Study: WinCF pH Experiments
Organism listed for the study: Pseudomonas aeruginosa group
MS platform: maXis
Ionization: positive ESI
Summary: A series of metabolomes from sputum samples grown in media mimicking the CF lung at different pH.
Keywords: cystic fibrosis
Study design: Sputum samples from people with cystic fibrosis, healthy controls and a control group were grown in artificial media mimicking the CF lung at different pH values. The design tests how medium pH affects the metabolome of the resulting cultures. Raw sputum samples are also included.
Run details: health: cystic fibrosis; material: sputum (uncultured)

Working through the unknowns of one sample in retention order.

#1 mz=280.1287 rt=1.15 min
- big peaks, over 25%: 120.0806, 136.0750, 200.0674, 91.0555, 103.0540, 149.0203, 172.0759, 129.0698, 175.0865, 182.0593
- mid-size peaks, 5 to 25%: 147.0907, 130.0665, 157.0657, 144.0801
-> Tentative composition C13H18N3O4+.
Chance of each structure for C13H17N3O4 [M+H]+: 0.20 NC(=O)C(Cc1ccccc1)NC(=O)C(N)CC(=O)O; 0.80 not listed
Assigned peaks: 103.0540 C8H7+; 120.0806 C8H10N+; 129.0698 C10H9+; 136.0750 C8H10NO+; 144.0801 C10H10N+; 147.0907 C9H11N2+; 157.0657 C11H9O+; 172.0759 C11H10NO+; 175.0865 C10H11N2O+; 182.0593 C12H8NO+ loss of CH10N2O3; 200.0674 C7H10N3O4+ loss of C6H8

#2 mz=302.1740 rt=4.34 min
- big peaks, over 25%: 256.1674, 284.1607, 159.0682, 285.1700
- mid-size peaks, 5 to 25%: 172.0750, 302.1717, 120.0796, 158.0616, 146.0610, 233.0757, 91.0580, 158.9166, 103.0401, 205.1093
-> Mass differences fit CH2O2 to 256.1674.

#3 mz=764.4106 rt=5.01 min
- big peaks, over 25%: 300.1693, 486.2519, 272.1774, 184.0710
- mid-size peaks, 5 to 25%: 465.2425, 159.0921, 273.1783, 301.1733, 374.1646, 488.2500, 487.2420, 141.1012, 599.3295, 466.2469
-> Tentative composition C43H54N7O6+.
Chance of each structure for C43H53N7O6 [M+H]+: 0.10 CCC(C)C(NC(=O)C(N)Cc1c[nH]c2ccccc12)C(=O)NC(Cc1c[nH]c2ccccc12)C(=O)NC(CC(C)C)C(=O)NC(Cc1ccccc1)C(=O)O (in silico); 0.90 not listed
Assigned peaks: 141.1012 C7H13N2O+; 159.0921 C10H11N2+; 272.1774 C18H24O2+•; 300.1693 C17H22N3O2+; 374.1646 C26H20N3+; 488.2500 C24H34N5O6+

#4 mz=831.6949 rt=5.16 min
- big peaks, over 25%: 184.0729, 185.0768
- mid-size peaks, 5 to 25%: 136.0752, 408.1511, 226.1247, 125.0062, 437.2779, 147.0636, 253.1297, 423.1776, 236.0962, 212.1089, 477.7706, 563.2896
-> A weak lead: SM 42:0;O4, C47H97N2O8P, [M+H-H2O]+.

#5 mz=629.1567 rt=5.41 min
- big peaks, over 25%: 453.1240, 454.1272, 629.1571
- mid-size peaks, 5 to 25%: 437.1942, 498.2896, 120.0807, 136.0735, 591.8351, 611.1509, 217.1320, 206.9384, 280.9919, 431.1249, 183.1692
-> Mass differences fit C6H8O6 to 453.1240. By mass alone: 120.0807 C8H10N+.

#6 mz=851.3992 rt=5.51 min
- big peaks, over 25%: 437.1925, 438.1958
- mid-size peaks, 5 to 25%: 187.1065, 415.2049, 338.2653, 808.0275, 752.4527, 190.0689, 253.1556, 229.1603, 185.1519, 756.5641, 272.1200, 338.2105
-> Tentative composition C48H60NaO12+. A better scan would help confirm this.
Assigned peaks: 253.1556 C16H22NaO+

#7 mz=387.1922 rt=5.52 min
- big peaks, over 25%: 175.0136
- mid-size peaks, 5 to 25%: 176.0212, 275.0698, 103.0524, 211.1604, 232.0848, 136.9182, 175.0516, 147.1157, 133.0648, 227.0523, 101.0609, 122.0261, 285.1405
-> Likely formula C21H26N2O5 ([M+H]+, ion C21H27N2O5+). A better scan would help confirm this.
Assigned peaks: 133.0648 C9H9O+; 147.1157 C11H15+

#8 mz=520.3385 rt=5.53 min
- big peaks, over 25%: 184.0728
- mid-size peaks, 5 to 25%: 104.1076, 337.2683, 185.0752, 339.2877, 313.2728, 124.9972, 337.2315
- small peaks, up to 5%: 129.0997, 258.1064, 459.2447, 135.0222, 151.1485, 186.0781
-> A weak lead: LPC 18:2, C26H50NO7P, [M+H]+.
Assigned peaks: 104.1076 C5H14NO+; 151.1485 C11H19+; 313.2728 C19H37O3+; 339.2877 C21H39O3+
